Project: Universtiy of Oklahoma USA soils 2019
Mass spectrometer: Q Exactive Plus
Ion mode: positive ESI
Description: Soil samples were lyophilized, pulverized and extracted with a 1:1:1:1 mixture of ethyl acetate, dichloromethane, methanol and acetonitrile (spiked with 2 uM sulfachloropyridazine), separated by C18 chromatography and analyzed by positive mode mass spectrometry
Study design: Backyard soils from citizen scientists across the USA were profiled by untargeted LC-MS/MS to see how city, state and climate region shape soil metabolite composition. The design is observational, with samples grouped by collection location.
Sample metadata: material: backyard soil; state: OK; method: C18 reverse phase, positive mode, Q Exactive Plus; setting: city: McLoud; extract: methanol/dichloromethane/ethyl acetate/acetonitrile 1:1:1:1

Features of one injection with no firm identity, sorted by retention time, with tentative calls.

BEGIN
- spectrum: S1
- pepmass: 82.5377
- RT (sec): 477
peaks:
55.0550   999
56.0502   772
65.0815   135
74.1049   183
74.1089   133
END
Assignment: Formula: undetermined. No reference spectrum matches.

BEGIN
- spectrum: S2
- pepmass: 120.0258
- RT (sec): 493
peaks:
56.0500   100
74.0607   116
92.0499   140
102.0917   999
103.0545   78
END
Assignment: Formula: undetermined. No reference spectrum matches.

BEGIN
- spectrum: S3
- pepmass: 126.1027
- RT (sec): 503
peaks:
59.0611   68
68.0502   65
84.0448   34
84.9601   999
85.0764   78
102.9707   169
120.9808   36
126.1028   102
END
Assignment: Main product ions: 85.0764 C4H9N2+, 68.0502 C4H6N+, 59.0611 C2H7N2+. Best ion formula, uncertain: C6H12N3+. Much of the strong signal is not assigned to this ion.

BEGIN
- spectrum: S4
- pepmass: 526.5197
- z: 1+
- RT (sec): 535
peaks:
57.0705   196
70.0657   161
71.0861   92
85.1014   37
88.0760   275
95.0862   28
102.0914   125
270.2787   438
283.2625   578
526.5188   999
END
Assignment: Peaks explained: 270.2787 C17H36NO+, 57.0705 C4H9+. Ion formula C33H68NO3+; adduct and structure open. (p = 0.98)

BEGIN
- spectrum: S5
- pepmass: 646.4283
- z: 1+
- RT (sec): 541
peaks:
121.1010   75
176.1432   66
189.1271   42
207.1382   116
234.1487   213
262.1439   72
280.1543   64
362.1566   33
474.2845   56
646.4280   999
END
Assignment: Likely formula C35H61NO8 ([M+Na]+, ion C35H61NNaO8+). A better scan would help confirm this. (p = 0.70)

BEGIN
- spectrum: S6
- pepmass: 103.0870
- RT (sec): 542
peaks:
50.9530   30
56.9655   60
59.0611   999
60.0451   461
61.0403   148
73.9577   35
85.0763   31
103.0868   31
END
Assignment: Losses from the precursor: C3H6 to 61.0403. Peaks explained: 60.0451 C2H6NO+, 59.0611 C2H7N2+. Likely formula C4H10N2O ([M+H]+, ion C4H11N2O+). (p = 0.84).
Possible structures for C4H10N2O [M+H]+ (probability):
  2,5-dimethyl-1,3,4-oxadiazolidine, CC1NNC(C)O1 0.07
  N',N'-dimethylacetohydrazide, CC(=O)NN(C)C 0.04
  none of these 0.89

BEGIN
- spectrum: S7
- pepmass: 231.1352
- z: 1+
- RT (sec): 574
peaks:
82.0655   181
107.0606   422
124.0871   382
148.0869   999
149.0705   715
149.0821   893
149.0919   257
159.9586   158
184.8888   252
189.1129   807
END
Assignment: By mass alone: 149.0821 C7H9N4+, 148.0869 C8H10N3+, 124.0871 C6H10N3+, 82.0655 C5H8N+. Formula: undetermined. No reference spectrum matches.

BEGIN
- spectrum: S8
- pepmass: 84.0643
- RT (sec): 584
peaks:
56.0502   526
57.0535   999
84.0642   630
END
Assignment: Losses from the precursor: HCN to 57.0535. Formula: undetermined. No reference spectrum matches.

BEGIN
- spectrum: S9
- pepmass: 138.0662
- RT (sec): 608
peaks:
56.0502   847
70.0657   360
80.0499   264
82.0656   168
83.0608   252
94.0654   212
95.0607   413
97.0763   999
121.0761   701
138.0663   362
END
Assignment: Losses from the precursor: HNCO to 95.0607. Fragment formulas: 95.0607 C5H7N2+, 83.0608 C4H7N2+, 82.0656 C5H8N+, 80.0499 C5H6N+, 70.0657 C4H8N+, 56.0502 C3H6N+. Ion formula C6H8N3O+; adduct and structure open. (p = 1.00)

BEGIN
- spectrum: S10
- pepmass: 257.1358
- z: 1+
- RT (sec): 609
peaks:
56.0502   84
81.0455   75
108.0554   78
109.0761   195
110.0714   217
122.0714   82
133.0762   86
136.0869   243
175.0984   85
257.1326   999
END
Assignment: By mass alone: 136.0869 C7H10N3+, 133.0762 C8H9N2+, 122.0714 C6H8N3+, 110.0714 C5H8N3+, 109.0761 C6H9N2+. Tentative formulas, best first: C9H17N6O3+ (score 0.25, explains 79%). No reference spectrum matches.

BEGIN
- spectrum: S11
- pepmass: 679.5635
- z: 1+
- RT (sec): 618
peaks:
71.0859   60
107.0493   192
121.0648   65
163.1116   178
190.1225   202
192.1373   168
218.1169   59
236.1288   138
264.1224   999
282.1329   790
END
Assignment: By mass alone: 121.0648 C8H9O+, 107.0493 C7H7O+, 71.0859 C5H11+. Formula: undetermined. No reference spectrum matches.

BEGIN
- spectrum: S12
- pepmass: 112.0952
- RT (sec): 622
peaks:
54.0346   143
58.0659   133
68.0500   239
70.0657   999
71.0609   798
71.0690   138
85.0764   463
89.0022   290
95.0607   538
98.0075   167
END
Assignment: Best ion formula, uncertain: C6H11N2+. The selected precursor is its M+1 isotope peak. (p = 0.74)

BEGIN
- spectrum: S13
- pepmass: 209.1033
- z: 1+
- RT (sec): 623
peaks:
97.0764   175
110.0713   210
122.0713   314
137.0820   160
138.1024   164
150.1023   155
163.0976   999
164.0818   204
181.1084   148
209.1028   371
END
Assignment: Losses from the precursor: CO to 181.1084, CH3NO to 164.0818, CH2O2 to 163.0976. Fragment formulas: 163.0976 C8H11N4+, 122.0713 C6H8N3+, 110.0713 C5H8N3+. Likely formula C9H12N4O2 ([M+H]+, ion C9H13N4O2+). (p = 0.76)

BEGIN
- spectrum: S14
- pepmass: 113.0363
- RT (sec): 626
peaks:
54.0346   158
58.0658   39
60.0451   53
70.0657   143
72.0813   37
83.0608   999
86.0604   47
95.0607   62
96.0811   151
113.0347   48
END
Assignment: Likely formula C4H4N2O2 ([M+H]+, ion C4H5N2O2+). Much of the strong signal is not assigned to this ion.

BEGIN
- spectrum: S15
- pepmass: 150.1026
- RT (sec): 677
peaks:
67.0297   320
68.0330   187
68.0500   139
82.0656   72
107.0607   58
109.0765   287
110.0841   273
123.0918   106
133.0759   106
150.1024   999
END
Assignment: Losses from the precursor: NH3 to 133.0759, HCN to 123.0918. Ion formula C8H12N3+; adduct and structure open. A better scan would help confirm this. (p = 0.95)

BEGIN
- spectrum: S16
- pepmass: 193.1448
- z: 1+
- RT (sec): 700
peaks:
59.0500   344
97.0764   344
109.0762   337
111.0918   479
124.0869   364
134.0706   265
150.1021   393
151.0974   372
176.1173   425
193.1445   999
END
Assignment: Losses from the precursor: C3H6 to 151.0974, C3H9N to 134.0706. Best ion formula, uncertain: C10H17N4+. (p = 0.81)

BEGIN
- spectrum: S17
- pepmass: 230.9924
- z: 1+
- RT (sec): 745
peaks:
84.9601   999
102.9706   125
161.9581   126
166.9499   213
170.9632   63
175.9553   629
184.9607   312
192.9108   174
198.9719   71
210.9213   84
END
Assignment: Likely inorganic or metal-containing ion. (p = 0.80)
